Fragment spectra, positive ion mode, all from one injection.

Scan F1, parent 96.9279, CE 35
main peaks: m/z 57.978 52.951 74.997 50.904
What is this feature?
Reads as inorganic or metal-containing ion. Confidence 0.65. The spectrum may be mixed. Observed at 7.3 min.

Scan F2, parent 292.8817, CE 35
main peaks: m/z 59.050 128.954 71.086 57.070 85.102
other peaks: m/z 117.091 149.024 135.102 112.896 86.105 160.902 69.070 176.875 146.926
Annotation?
Fragments with one fitting formula: 85.102 C6H13+, 71.086 C5H11+, 59.050 C3H7O+, 57.070 C4H9+. Formula: undetermined. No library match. The spectrum may be mixed. Observed at 7.2 min.

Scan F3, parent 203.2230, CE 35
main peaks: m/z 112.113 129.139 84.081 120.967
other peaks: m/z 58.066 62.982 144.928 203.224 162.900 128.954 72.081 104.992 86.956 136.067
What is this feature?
The ion is C10H27N4+. A better scan would help confirm this. Much of the strong signal is not assigned to this ion. Observed at 7.2 min.

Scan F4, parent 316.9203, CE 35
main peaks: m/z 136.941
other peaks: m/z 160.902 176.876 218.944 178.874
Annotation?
Reads as inorganic or metal-containing ion. Confidence 0.80. Observed at 7.2 min.

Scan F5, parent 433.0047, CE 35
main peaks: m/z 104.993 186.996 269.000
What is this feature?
Reads as salt cluster ion (C10H15O10Na6+). Confidence 0.87. Observed at 7.3 min.

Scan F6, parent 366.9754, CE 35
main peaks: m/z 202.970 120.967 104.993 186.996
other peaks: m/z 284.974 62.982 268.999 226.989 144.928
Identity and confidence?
Reads as salt cluster ion (C6H12O10PNa4+). Confidence 0.93. Observed at 7.3 min.

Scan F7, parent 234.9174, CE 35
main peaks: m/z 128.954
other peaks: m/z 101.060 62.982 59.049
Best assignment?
Reads as inorganic or metal-containing ion. Confidence 0.80. Observed at 7.3 min.

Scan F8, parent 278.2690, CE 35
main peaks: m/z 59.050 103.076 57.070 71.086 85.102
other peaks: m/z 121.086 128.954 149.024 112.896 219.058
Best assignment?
[M+NH4]+ of C15H32O3; a weak lead is 1-[2-(2-methoxyethoxy)ethoxy]decane, CCCCCCCCCCOCCOCCOC or something close to it. Class: Organooxygen compounds. Confidence 0.52. Observed at 7.2 min.
Assigned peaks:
121.086 = C5H13O3+
103.076 = C5H11O2+
85.102 = C6H13+
71.086 = C5H11+
59.050 = C3H7O+
57.070 = C4H9+
Structure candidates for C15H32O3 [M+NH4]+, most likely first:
1-[2-(2-methoxyethoxy)ethoxy]decane, CCCCCCCCCCOCCOCCOC (0.52)
2-(1-decoxypropan-2-yloxy)ethanol, CCCCCCCCCCOCC(C)OCCO (0.04)
not listed (0.44)

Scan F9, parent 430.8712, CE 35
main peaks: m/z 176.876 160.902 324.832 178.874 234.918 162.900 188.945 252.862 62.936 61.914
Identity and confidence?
Reads as inorganic or metal-containing ion. Confidence 0.65. Observed at 7.2 min.

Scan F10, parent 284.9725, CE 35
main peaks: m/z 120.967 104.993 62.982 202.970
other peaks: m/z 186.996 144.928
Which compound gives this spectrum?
Reads as inorganic or metal-containing ion. Confidence 0.80. Observed at 7.4 min.

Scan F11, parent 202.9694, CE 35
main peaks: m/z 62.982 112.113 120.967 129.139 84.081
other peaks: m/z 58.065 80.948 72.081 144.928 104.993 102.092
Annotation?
Reads as salt cluster ion (C4H6O4Na2K+). Confidence 0.95. Observed at 7.3 min.

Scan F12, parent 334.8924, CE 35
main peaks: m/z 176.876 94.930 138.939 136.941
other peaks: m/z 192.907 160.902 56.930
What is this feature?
Reads as inorganic or metal-containing ion. Confidence 0.80. Observed at 7.2 min.

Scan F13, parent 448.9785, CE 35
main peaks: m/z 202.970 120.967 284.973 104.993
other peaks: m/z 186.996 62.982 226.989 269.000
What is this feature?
Reads as inorganic or metal-containing ion. Confidence 0.80. Observed at 7.3 min.

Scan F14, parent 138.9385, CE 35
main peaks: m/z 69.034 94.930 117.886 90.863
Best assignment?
Reads as inorganic or metal-containing ion. Confidence 0.65. Observed at 7.2 min.

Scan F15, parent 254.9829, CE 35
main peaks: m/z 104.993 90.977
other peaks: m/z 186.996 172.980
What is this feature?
Reads as salt cluster ion (C5H7O6Na4+). Confidence 0.97. Observed at 7.3 min.

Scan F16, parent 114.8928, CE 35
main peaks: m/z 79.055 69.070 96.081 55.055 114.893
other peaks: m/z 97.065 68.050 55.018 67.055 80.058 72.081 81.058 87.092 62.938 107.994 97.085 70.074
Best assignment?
Formula: undetermined. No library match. Observed at 7.2 min.

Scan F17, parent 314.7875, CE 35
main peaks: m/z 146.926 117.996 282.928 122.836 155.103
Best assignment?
Reads as inorganic or metal-containing ion. Confidence 0.65. Observed at 7.3 min.

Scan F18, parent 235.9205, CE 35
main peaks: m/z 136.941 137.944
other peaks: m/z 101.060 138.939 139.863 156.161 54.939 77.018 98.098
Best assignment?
Reads as inorganic or metal-containing ion. Confidence 0.80. Observed at 7.2 min.

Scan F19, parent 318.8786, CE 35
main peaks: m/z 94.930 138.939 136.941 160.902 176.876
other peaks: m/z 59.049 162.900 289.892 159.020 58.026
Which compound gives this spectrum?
Reads as inorganic or metal-containing ion. Confidence 0.80. The spectrum may be mixed. Observed at 7.2 min.

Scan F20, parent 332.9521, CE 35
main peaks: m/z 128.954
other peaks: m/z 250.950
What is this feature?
Reads as inorganic or metal-containing ion. A better scan would help confirm this. Confidence 0.78. Observed at 7.3 min.

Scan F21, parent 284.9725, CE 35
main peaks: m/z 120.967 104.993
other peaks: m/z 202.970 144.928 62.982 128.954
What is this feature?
Reads as inorganic or metal-containing ion. Confidence 0.80. Observed at 7.3 min.

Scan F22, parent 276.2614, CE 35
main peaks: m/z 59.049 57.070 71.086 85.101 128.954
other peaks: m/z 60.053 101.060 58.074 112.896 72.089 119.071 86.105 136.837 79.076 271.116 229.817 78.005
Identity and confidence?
Likely formula C16H34O3 ([M+H]+, ion C16H35O3+). What was isolated is the M+1 isotope of that ion. Confidence 0.92. Observed at 7.3 min.

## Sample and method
Source: Vibrio cholerae
Acquired on: Thermo Fusion Orbitrap
Genotype: wild type
Strain: N16961 background
Method: hilic pos
Material: bacterial cells
Sample metadata: sample source: Bacterial origin
Project: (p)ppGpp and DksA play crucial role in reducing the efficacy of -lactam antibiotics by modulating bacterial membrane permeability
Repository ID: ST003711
